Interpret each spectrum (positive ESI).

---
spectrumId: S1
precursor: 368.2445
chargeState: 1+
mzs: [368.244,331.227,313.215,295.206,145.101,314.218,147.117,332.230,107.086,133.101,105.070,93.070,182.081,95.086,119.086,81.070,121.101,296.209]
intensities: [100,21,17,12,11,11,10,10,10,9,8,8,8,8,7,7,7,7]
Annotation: Small ions: 147.117 C11H15+, 145.101 C11H13+, 133.101 C10H13+, 121.101 C9H13+, 119.086 C9H11+, 107.086 C8H11+, 105.070 C8H9+, 95.086 C7H11+, 93.070 C7H9+, 81.070 C6H9+. No formula scored well. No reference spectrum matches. It comes off at 171 s.

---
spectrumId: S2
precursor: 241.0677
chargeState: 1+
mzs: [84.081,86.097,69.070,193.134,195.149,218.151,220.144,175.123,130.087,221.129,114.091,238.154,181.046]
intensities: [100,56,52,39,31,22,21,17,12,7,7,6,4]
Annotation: Small ions: 69.070 C5H9+. No formula scored well. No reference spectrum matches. It comes off at 172 s.

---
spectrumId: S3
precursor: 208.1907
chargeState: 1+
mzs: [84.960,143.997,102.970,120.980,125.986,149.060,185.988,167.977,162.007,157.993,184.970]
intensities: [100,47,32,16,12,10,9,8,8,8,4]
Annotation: Best ion formula, uncertain: C10H26NO3+. This spectrum alone may not be enough to confirm it. Much of the strong signal is not assigned to this ion. It comes off at 173 s.

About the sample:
Source: Rattus norvegicus
Acquired on: maXis
Study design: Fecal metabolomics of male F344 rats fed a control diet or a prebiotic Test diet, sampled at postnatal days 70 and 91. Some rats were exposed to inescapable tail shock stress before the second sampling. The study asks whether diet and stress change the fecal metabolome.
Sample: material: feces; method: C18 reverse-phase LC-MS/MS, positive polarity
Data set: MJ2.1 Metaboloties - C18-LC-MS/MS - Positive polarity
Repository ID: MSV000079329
